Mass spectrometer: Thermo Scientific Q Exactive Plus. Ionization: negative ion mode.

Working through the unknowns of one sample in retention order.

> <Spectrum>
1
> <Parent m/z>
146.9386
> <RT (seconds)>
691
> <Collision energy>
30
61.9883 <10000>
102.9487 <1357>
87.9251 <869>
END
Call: Likely inorganic or metal-containing ion. (p = 0.80) The spectrum may be mixed.

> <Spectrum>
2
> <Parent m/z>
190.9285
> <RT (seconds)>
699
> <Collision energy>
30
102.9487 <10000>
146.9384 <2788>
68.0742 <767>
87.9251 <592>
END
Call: Likely inorganic or metal-containing ion. (p = 0.80)

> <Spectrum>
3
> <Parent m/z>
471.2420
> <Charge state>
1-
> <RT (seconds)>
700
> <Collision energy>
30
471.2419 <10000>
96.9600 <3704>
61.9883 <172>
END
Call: [M-H]- of C24H40O7S; a weak lead is Ursodeoxycholic acid 3-sulfate, CC(CCC(=O)O)C1CCC2C3C(O)CC4CC(OS(=O)(=O)O)CCC4(C)C3CCC12C or something close to it. Class: Steroids and steroid derivatives. (p = 0.70).
Assigned peaks: 471.2419 C24H39O7S- precursor | 96.9600 HO4S-
Ranked candidates for C24H40O7S [M-H]-: Ursodeoxycholic acid 3-sulfate, CC(CCC(=O)O)C1CCC2C3C(O)CC4CC(OS(=O)(=O)O)CCC4(C)C3CCC12C, p=10% | 3-Ketopetromyzonol sulfate, CC(CCCOS(=O)(=O)O)C1CCC2C3C(O)CC4CC(=O)CCC4(C)C3CC(O)C12C, p=9% | CC(CCCOS(=O)(=O)O)C1CCCC2C1C(O)CC1C2C(O)CC2CC(=O)CCC21C, p=5% | deoxycholic acid 12-sulfate, CC(CCC(=O)O)C1CCC2C3CCC4CC(O)CCC4(C)C3CC(OS(=O)(=O)O)C12C, p=5% | none of these, p=71%

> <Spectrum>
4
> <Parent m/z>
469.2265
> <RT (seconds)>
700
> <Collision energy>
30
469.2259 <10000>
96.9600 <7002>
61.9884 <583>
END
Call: Likely formula C24H38O7S ([M-H]-, ion C24H37O7S-). Class: Steroids and steroid derivatives. A better scan would help confirm this. (p = 0.73).
Assigned peaks: 469.2259 C24H37O7S- precursor | 96.9600 HO4S-

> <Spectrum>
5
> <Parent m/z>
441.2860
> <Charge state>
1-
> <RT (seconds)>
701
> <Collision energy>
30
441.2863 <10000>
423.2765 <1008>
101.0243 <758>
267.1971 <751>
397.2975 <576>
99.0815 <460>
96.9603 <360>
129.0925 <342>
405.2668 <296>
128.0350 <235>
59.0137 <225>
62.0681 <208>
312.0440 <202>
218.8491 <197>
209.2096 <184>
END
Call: Likely formula C24H42O7 ([M-H]-, ion C24H41O7-).

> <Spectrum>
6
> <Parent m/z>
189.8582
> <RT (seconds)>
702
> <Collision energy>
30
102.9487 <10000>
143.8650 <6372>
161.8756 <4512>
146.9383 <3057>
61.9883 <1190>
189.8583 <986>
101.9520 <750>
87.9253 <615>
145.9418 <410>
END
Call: Likely inorganic or metal-containing ion. (p = 0.80)

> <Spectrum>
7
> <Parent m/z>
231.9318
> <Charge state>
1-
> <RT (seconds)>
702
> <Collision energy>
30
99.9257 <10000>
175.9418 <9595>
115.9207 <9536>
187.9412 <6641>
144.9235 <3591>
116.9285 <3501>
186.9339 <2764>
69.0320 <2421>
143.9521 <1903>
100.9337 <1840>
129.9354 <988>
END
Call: Likely inorganic or metal-containing ion. (p = 0.80)

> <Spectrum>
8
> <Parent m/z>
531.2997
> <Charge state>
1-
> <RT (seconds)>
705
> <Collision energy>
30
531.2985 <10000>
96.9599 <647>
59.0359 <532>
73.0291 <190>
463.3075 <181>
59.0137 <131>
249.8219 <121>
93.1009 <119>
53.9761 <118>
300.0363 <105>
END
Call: [M-H]- of C27H48O8S; a weak lead is 5b-Cyprinol sulfate, CC(CCCC(CO)COS(=O)(=O)O)C1CCC2C3C(O)CC4CC(O)CCC4(C)C3CC(O)C12C or something close to it. Class: Steroids and steroid derivatives. (p = 0.63).
Assigned peaks: 531.2985 C27H47O8S- precursor | 463.3075 C27H43O6- | 96.9599 HO4S- | 73.0291 C3H5O2- | 59.0137 C2H3O2-
Ranked candidates for C27H48O8S [M-H]-: 5b-Cyprinol sulfate, CC(CCCC(CO)COS(=O)(=O)O)C1CCC2C3C(O)CC4CC(O)CCC4(C)C3CC(O)C12C, p=49% | none of these, p=51%

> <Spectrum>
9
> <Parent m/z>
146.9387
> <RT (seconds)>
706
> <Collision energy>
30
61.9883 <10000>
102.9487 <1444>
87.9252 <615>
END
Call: Likely inorganic or metal-containing ion. A better scan would help confirm this. (p = 0.78) The spectrum may be mixed.

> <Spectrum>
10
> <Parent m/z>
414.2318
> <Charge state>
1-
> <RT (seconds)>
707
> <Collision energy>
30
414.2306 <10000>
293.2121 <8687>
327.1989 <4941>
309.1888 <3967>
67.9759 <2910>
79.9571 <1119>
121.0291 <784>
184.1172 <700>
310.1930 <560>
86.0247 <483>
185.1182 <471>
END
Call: Tentative formulas, best first: C21H36NO5S- (score 0.62, explains 82%). The first would be C21H37NO5S as [M-H]-. Under C21H36NO5S-: fragments: 327.1989 C18H31O3S-, 309.1888 C18H29O2S-, 293.2121 C18H29O3-, 185.1182 C10H17O3-, 184.1172 C10H18NS-, 121.0291 C7H5O2-, 86.0247 C3H4NO2-.

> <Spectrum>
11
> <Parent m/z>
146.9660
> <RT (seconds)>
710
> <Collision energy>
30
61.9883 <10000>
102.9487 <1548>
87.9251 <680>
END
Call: Likely inorganic or metal-containing ion. A better scan would help confirm this. (p = 0.78)

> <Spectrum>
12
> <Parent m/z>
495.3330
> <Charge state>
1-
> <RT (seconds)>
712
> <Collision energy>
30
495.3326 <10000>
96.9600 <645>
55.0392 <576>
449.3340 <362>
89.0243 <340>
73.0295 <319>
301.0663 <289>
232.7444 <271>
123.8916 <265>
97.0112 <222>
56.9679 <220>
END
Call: Tentative composition C28H47O7-. A better scan would help confirm this.

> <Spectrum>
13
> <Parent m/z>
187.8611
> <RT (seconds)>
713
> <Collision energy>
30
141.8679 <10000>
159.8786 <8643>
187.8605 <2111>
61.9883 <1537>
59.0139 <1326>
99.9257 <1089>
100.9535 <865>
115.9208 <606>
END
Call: Likely inorganic or metal-containing ion. (p = 0.80)

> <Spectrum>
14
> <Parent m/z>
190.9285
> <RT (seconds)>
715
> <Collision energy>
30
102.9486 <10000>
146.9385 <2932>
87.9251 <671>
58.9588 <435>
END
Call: Likely inorganic or metal-containing ion. (p = 0.80)

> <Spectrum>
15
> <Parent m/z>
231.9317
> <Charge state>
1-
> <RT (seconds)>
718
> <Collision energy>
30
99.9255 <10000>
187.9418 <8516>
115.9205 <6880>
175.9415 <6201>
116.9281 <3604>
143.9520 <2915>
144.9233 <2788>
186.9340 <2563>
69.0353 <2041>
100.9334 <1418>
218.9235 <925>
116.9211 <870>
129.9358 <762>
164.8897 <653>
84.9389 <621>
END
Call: Likely inorganic or metal-containing ion. (p = 0.80)
